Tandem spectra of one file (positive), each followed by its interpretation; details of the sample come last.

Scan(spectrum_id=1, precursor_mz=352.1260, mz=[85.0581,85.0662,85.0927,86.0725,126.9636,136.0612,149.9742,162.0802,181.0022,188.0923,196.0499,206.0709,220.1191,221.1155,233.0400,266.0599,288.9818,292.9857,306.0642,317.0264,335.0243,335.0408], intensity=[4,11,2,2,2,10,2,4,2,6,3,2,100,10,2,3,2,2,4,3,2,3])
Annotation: C14H18N5O6+; most likely C14H17N5O6 as [M+H]+. No structure assigned. Elutes at 2.2 min.

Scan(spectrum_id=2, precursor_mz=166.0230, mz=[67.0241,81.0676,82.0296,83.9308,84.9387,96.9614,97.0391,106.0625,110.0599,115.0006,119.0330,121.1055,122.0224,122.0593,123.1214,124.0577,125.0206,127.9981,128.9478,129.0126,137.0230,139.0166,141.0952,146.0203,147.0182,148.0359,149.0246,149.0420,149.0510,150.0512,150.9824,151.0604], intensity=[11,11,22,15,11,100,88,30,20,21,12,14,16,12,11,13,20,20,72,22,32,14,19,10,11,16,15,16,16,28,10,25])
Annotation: Low-mass fragments fit 97.0391 C4H5N2O+. Elutes at 2.1 min.

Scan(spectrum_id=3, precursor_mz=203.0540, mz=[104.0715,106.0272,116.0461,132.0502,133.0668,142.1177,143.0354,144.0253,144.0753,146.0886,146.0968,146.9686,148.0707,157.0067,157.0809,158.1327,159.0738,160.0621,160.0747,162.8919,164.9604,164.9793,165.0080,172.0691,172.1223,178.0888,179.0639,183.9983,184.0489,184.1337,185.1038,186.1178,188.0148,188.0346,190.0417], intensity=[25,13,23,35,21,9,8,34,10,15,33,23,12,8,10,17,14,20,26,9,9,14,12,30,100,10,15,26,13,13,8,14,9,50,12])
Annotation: Unassigned. Elutes at 2.1 min.

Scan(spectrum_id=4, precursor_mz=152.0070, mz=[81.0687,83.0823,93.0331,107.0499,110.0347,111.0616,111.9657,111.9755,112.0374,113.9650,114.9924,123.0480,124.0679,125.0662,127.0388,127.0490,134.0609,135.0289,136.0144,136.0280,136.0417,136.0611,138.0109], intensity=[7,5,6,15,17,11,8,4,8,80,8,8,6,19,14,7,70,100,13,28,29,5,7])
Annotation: No annotation. Elutes at 2.2 min.

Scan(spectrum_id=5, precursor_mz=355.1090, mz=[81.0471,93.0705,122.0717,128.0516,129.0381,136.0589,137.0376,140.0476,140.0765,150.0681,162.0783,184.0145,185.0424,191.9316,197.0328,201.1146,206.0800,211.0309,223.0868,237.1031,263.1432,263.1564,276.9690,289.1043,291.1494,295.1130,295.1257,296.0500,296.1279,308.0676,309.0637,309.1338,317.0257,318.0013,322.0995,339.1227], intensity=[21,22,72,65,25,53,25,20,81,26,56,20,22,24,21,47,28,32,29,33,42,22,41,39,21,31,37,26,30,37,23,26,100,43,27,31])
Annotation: Low-mass fragments fit 122.0717 C6H8N3+, 93.0705 C7H9+. Elutes at 2.3 min.

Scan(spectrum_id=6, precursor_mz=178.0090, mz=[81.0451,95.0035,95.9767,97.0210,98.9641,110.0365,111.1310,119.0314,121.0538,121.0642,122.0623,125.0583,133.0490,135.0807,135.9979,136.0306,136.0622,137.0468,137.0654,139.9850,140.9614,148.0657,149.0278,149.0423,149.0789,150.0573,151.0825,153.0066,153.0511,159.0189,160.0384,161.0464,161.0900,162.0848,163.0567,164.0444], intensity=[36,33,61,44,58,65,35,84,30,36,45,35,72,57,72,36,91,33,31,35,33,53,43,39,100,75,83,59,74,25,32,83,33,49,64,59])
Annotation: Precursor loses C2H2O to 135.9979. Elutes at 2.2 min.

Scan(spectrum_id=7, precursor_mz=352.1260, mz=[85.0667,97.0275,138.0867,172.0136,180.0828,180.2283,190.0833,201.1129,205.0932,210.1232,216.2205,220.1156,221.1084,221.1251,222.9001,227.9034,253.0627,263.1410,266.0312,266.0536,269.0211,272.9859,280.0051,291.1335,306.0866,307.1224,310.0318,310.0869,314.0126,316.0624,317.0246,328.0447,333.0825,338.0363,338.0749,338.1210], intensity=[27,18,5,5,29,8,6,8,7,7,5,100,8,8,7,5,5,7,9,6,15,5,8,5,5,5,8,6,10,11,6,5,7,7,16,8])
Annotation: Best ion formula, uncertain: C14H18N5O6+. A better scan would help confirm this. Elutes at 2.3 min.

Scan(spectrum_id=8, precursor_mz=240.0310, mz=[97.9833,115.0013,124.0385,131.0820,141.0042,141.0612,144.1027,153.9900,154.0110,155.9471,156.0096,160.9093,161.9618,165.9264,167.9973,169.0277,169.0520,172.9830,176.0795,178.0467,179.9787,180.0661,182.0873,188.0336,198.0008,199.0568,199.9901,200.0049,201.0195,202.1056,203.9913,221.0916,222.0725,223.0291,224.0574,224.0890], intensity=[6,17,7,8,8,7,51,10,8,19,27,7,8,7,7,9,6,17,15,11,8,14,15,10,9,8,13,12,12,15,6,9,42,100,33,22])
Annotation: No confident match or formula. Elutes at 2.3 min.

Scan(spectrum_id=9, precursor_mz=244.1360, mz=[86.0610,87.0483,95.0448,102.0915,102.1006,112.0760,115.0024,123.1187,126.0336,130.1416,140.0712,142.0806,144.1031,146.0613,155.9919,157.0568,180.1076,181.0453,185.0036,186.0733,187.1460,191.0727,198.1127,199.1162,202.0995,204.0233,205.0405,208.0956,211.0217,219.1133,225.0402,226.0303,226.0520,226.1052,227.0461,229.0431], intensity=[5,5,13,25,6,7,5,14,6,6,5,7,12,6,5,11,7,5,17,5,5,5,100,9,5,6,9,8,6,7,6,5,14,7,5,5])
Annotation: Low-mass fragments fit 112.0760 C6H10NO+, 102.0915 C5H12NO+. Elutes at 2.4 min.

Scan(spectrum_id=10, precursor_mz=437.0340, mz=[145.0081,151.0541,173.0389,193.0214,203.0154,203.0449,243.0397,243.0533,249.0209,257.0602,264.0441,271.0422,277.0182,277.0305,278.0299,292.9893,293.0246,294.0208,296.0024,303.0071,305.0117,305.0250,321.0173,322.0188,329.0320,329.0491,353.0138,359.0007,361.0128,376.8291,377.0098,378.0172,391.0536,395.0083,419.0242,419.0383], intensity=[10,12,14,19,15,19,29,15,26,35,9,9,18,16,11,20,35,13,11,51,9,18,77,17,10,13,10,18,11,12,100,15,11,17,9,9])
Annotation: Ranked ion formulas (unconfirmed): C19H12ClF2N2O6+ (score 0.17, explains 96%); C18H12F2N2O7P+ (score 0.17, explains 96%). Elutes at 2.2 min.

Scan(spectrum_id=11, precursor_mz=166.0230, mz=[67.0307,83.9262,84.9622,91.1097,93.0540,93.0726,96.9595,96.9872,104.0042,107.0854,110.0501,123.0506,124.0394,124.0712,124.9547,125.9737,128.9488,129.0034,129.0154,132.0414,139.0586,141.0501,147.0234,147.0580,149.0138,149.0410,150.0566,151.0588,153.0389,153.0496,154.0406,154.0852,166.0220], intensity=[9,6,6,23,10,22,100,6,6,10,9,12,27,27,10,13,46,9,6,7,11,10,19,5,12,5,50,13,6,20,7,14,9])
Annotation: Unknown. Elutes at 2.2 min.

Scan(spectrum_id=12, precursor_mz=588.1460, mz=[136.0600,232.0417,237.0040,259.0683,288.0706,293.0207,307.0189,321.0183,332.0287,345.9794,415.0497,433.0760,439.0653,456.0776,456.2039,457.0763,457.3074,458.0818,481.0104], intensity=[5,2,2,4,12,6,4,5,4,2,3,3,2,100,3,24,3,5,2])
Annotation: Ranked ion formulas (unconfirmed): C26H26N3O13+ (score 0.19, explains 87%). Elutes at 2.2 min.

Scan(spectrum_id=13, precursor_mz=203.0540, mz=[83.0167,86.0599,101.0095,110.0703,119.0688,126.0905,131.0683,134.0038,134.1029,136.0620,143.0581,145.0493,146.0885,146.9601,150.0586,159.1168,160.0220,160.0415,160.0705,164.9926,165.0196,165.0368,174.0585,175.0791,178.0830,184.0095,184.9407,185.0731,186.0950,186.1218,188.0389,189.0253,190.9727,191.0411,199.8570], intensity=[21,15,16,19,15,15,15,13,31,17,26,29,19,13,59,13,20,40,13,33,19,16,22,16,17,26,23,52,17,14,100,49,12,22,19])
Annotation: Low-mass fragments fit 136.0620 C5H6N5+. Elutes at 2.1 min.

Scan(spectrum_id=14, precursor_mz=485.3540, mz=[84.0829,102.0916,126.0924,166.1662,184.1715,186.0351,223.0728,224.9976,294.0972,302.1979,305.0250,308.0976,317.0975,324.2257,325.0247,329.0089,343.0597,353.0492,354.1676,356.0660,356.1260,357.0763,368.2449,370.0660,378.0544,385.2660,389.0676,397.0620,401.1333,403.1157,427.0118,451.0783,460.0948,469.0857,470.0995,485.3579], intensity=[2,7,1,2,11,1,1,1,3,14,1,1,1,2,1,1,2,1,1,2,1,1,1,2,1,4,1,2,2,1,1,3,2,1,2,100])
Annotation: Low-mass fragments fit 102.0916 C5H12NO+. Elutes at 2.3 min.

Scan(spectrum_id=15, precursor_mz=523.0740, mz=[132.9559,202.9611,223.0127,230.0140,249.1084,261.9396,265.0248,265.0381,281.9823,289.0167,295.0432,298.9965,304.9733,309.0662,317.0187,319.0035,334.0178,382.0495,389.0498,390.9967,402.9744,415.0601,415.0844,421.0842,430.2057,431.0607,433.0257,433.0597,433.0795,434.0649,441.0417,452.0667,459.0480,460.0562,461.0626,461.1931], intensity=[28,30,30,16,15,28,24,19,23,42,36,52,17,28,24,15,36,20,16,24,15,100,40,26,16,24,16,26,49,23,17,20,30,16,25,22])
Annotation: Best ion formula, uncertain: C19H20ClN8O4S2+. Elutes at 2.2 min.
Peaks:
m/z 441.0417 C18H12ClN7O3S+•
m/z 434.0649 C17H17ClN7OS2+
m/z 433.0795 C17H18ClN8S2+
m/z 433.0597 C16H14ClN8O3S+
m/z 415.0844 C17H16ClN8OS+
m/z 382.0495 C13H13ClN7O3S+
m/z 261.9396 C8H5ClNO3S2+
m/z 132.9559 C3ClNO3+•

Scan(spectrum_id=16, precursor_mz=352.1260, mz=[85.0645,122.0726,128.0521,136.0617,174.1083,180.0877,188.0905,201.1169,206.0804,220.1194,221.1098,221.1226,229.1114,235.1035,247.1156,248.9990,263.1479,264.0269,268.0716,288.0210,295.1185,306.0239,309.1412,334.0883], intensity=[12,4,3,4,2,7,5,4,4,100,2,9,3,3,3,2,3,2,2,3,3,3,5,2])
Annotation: Best ion formula, uncertain: C14H18N5O6+. Elutes at 2.3 min.
Candidates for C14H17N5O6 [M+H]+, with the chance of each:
CC(=O)OCC(CCn1cnc2nc(N)ncc21)COC(=O)C(=O)O (in silico) (0.05)
CC(=O)OCC(CCn1cnc2cnc(N)nc21)COC(=O)C(=O)O (in silico) (0.04)
CC(=O)OCCC(COC(=O)C(=O)O)Cn1cnc2cnc(N)nc21 (in silico) (0.03)
COC(=O)C(CCCn1cnc2cnc(N)nc21)COC(=O)C(=O)O (in silico) (0.03)
something else (0.85)
Peaks:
m/z 85.0645 C5H9O+

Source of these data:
Organism: Lecanicillium psalliotae
Instrument: Xevo TQ MS
Strain: H35
Medium: brown rice
Project: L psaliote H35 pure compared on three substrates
